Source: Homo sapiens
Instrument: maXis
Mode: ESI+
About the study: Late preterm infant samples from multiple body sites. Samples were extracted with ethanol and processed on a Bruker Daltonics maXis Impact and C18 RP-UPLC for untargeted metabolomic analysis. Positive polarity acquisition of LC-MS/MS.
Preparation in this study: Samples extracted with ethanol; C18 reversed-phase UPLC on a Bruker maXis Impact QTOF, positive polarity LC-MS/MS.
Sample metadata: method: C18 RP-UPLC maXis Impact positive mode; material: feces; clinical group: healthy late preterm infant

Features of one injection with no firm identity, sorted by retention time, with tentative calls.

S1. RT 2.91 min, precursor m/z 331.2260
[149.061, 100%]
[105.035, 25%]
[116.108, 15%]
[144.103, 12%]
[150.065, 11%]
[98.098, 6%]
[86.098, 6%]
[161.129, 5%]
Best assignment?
Fragments with one fitting formula: 98.098 C6H12N+, 86.098 C5H12N+. Tentative formulas, best first: C16H31N2O5+ (95% of fragment height).

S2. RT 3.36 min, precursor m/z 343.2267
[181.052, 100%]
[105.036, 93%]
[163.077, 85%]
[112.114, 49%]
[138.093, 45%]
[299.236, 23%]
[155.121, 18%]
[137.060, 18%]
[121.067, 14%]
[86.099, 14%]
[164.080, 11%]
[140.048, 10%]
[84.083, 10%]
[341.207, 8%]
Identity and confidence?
Neutral losses: CO2 to 299.236. Fragments with one fitting formula: 138.093 C8H12NO+.

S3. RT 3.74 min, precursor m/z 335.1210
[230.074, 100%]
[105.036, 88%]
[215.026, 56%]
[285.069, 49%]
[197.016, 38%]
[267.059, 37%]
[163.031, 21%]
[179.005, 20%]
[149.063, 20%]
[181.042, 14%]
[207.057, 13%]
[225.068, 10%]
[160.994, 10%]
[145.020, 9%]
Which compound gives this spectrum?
Neutral losses: C5H8 to 267.059. Tentative formulas, best first: C17H17F2N2O3+ (98% of fragment height).

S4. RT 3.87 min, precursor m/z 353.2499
[353.250, 100%] = C24H33O2+ (precursor)
[335.240, 59%] = C24H31O+ loss of H2O
[317.228, 17%] = C24H29+ loss of 2 H2O
[336.242, 14%]
[351.227, 12%]
[289.231, 5%]
[351.184, 5%]
[209.074, 5%]
[235.099, 4%]
[121.067, 4%]
[318.230, 3%]
[337.248, 3%]
[191.063, 3%]
[333.229, 3%]
What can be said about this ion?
Tentative composition C24H33O2+. The call may need more than this one scan. (p = 0.68).
Possible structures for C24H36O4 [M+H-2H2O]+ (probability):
- CC(CCC(=O)O)C1CCC2C3C(O)C=C4CC(O)C=CC4(C)C3CCC12C (in silico): 0.09
- 1alpha-Hydroxy-25,26,27-trinorvitamin D3 24-carboxylic acid, C=C1C(=CC=C2CCCC3(C)C2CCC3C(C)CCC(=O)O)CC(O)CC1O: 0.04
- other: 0.87

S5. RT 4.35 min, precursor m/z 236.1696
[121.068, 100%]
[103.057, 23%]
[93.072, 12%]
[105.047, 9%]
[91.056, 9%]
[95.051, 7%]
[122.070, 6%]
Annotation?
Tentative formulas, best first: C11H26NO2S+ (62% of fragment height).

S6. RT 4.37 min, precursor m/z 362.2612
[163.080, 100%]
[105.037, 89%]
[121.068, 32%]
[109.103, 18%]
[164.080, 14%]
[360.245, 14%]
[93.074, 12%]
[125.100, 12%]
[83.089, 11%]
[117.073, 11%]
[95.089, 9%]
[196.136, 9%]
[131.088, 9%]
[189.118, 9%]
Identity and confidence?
Fragments with one fitting formula: 109.103 C8H13+.

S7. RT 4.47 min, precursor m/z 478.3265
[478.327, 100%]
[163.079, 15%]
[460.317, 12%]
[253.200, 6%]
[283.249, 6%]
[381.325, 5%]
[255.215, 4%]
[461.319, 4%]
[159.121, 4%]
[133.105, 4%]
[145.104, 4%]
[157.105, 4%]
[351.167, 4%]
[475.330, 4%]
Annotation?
Neutral losses: H2O to 460.317.

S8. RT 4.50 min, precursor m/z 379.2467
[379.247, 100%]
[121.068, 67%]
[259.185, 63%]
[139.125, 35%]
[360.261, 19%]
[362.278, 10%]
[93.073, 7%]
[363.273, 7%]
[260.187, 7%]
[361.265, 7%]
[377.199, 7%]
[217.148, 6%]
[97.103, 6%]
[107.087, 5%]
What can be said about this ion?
Fragments with one fitting formula: 139.125 C8H15N2+, 107.087 C8H11+, 97.103 C7H13+.
